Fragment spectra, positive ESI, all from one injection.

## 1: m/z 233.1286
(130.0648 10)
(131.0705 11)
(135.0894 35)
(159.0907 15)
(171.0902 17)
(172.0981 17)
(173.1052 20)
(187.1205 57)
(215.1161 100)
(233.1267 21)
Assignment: Tentative composition C13H17N2O2+. May be an in-source fragment. Eluted at 11.7 min.

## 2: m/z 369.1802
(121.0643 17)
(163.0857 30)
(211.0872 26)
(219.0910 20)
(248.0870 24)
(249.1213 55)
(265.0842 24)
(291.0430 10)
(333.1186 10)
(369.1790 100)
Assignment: Tentative composition C21H25N2O4+. Eluted at 11.5 min.

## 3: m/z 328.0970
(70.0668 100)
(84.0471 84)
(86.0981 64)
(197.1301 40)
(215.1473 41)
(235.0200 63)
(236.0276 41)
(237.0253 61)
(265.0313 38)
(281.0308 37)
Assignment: No formula scored well. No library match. Eluted at 11.3 min.

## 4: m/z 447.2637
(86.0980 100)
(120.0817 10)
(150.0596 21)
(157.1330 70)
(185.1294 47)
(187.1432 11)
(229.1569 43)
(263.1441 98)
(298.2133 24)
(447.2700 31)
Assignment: Tentative composition C20H39N4O5S+. Eluted at 11.7 min.
Peak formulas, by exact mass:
120.0817 C8H10N+
150.0596 C5H12NO2S+
157.1330 C8H17N2O+
185.1294 C9H17N2O2+
229.1569 C11H21N2O3+
263.1441 C11H23N2O3S+
298.2133 C15H28N3O3+
447.2700 precursor

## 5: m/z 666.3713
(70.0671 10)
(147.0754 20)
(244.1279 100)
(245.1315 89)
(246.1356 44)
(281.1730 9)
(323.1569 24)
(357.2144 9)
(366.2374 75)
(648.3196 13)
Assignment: Tentative composition C31H50N7O9+. The selected precursor is its M+2 isotope peak. Eluted at 11.5 min.

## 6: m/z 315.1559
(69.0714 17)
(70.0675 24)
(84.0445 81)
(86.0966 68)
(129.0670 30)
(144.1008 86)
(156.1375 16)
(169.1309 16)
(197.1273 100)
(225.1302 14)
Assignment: By mass alone: 86.0966 C5H12N+, 84.0445 C4H6NO+. No formula scored well. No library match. Eluted at 11.3 min.

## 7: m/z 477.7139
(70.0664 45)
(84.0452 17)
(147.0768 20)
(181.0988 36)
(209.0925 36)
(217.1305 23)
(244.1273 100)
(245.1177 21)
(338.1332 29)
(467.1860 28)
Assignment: By mass alone: 84.0452 C4H6NO+, 70.0664 C4H8N+. No formula scored well. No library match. Eluted at 11.6 min.

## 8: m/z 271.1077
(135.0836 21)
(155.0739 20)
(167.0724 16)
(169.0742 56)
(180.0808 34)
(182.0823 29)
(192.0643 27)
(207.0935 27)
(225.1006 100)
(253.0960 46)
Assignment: C15H15N2O3+; most likely C15H14N2O3 as [M+H]+. No structure assigned. Eluted at 11.8 min.
Peak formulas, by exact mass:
155.0739 C11H9N+•
167.0724 C12H9N+•
169.0742 C8H11NO3+•
180.0808 C13H10N+
182.0823 C9H12NO3+
207.0935 C14H11N2+

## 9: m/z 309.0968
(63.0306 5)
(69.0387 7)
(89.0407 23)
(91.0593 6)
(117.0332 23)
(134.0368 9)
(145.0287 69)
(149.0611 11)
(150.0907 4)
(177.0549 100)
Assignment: C15H17O7+; most likely C15H16O7 as [M+H]+. No structure assigned. Eluted at 11.5 min.
Peak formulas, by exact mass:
117.0332 C8H5O+
145.0287 C9H5O2+
149.0611 C9H9O2+
177.0549 C10H9O3+

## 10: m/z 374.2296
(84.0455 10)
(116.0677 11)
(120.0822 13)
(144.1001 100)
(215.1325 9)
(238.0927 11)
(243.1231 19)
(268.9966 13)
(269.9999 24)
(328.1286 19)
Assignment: Tentative composition C20H33NNaO4+. Another ion of the same compound would help confirm this. Much of the strong signal is not assigned to this ion. Eluted at 11.7 min.

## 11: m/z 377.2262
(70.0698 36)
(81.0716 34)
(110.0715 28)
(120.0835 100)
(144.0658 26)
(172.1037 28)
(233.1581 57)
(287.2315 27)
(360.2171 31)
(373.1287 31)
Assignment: By mass alone: 144.0658 C6H10NO3+. No formula scored well. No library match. Eluted at 11.5 min.

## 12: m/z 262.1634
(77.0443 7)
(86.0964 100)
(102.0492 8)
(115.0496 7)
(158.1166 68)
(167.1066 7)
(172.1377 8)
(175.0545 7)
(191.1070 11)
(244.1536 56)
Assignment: Losses from the precursor: H2O to 244.1536. By mass alone: 86.0964 C5H12N+. No formula scored well. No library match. Eluted at 11.5 min.

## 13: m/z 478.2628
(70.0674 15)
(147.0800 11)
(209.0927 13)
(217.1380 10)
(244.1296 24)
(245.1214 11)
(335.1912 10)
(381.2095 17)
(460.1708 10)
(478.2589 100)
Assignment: No formula scored well. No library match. Eluted at 11.7 min.

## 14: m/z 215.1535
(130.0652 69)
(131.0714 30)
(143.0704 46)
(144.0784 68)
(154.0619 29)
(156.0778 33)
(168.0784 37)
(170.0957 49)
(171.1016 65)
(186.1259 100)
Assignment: Losses from the precursor: C2H7N to 170.0957. By mass alone: 130.0652 C9H8N+. No formula scored well. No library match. Eluted at 11.7 min.

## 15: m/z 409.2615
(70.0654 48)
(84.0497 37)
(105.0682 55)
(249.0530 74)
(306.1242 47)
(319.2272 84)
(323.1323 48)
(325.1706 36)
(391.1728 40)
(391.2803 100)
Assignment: By mass alone: 70.0654 C4H8N+. No formula scored well. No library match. Eluted at 11.5 min.

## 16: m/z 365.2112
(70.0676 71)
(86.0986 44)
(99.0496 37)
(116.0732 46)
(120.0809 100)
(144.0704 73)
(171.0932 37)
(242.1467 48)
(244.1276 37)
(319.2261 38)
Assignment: By mass alone: 120.0809 C8H10N+. No formula scored well. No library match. Eluted at 11.4 min.

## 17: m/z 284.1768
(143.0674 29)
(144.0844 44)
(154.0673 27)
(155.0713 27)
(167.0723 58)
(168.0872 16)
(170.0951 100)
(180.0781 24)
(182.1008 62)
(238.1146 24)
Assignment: Tentative composition C17H22N3O+. Much of the strong signal is not assigned to this ion. Eluted at 11.8 min.

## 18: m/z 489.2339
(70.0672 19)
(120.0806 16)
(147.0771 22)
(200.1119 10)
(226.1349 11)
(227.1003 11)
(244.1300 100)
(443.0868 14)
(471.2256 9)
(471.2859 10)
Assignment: C24H33N4O7+; most likely C24H32N4O7 as [M+H]+. No structure assigned. Eluted at 11.7 min.
Peak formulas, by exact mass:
120.0806 C8H10N+
147.0771 C5H11N2O3+
226.1349 C14H16N3+
227.1003 C5H15N4O6+
244.1300 C10H18N3O4+
471.2256 C24H31N4O6+
Chance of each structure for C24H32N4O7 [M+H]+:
CC(=O)CCC(=O)NC(Cc1ccccc1)C(=O)N1CCCC1C(=O)NC(CCC(N)=O)C(=O)O (in silico): 8%
CCC=CC(=O)NC(Cc1ccc(O)cc1)C(=O)N1CCCC1C(=O)NC(CCC(N)=O)C(=O)O (in silico): 4%
none of these: 88%

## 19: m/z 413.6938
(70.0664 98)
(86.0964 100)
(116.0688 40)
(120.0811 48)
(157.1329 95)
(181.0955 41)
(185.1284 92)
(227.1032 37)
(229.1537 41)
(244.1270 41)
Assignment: By mass alone: 120.0811 C8H10N+, 86.0964 C5H12N+, 70.0664 C4H8N+. No formula scored well. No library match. Eluted at 11.6 min.

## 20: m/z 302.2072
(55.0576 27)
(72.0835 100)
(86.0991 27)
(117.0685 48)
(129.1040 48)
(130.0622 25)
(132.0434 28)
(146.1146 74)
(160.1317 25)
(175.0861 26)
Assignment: No formula scored well. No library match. Eluted at 11.6 min.

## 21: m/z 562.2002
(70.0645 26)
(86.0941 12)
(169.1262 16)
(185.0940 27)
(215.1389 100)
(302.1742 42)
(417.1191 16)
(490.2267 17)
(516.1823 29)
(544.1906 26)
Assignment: Losses from the precursor: H2O to 544.1906. By mass alone: 70.0645 C4H8N+. Tentative formulas, best first: C30H32N3O6S+ (83% of fragment height). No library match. Eluted at 11.7 min.

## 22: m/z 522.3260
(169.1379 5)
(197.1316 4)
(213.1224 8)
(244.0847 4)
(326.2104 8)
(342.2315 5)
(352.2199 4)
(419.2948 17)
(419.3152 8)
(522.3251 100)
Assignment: C24H45N5NaO6+; most likely C24H45N5O6 as [M+Na]+. No structure assigned. Another ion of the same compound would help confirm this. Eluted at 11.5 min.
Peak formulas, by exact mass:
213.1224 C8H18N2NaO3+
342.2315 C21H30N2O2+•
419.3152 C21H43N2O6+
522.3251 precursor

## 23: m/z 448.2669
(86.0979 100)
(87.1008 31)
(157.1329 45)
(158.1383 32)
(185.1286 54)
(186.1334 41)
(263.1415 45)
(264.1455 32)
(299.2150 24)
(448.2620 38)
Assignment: No formula scored well. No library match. Eluted at 11.6 min.

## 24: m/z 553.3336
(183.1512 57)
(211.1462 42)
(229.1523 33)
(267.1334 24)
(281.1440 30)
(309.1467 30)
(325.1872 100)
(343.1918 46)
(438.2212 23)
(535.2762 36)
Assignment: Tentative composition C26H45N6O7+. Eluted at 11.5 min.
Peak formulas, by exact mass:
211.1462 C11H19N2O2+
309.1467 C15H21N2O5+
325.1872 C15H25N4O4+
343.1918 C21H27O4+
438.2212 C19H30N6O6+•
Chance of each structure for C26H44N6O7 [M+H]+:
CCC(C)C(NC(=O)C(N)CC(N)=O)C(=O)N1CCCC1C(=O)N1CCCC1C(=O)NC(CC(C)C)C(=O)O: 5%
CCC(C)C(NC(=O)C(C)NC(=O)CNC(=O)C1CCCN1C(=O)C1CCCN1C(=O)C(N)C(C)C)C(=O)O: 5%
CCC(C)C(NC(=O)C1CCCN1)C(=O)NC(CC(N)=O)C(=O)N1CCCC1C(=O)NC(CC(C)C)C(=O)O (in silico): 5%
CCC(C)C(NC(=O)C1CCCN1)C(=O)N1CCCC1C(=O)NC(CCC(N)=O)C(=O)NC(C(=O)O)C(C)C (in silico): 3%
none of these: 82%

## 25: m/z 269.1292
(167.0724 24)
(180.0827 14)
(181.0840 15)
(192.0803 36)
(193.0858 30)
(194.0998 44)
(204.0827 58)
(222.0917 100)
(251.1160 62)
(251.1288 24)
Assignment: C16H17N2O2+; most likely C16H16N2O2 as [M+H]+. No structure assigned. Eluted at 11.5 min.

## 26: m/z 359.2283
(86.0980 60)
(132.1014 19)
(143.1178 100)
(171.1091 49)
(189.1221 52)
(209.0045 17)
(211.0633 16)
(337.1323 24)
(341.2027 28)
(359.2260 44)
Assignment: Tentative composition C16H31N4O5+. Eluted at 11.5 min.

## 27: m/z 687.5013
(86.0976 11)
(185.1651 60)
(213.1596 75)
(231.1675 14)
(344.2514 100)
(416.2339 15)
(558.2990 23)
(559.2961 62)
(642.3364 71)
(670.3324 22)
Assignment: Ion formula C34H67N6O8+; adduct and structure open. A better scan would help confirm this. Eluted at 11.5 min.
Peak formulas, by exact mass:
86.0976 C5H12N+
185.1651 C10H21N2O+
213.1596 C11H21N2O2+
344.2514 C26H32+•

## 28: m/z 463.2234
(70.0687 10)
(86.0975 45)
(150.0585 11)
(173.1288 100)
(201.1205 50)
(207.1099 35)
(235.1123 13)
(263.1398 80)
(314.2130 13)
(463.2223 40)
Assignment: By mass alone: 86.0975 C5H12N+. No formula scored well. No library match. Eluted at 11.6 min.

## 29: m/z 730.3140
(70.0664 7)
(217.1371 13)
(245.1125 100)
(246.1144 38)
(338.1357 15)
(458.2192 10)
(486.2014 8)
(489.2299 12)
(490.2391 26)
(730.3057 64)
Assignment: Tentative composition C34H45N6O12+. The selected precursor is its M+1 isotope peak. Eluted at 11.7 min.

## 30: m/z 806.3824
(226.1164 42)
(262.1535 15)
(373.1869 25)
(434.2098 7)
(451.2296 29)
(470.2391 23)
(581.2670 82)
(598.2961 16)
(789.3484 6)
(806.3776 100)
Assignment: No formula scored well. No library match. Eluted at 11.6 min.

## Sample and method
Source given for the study: vinegar
Instrument: Agilent 5977B,  TripleTOF5600
Sample: material: commercial vinegar
Project: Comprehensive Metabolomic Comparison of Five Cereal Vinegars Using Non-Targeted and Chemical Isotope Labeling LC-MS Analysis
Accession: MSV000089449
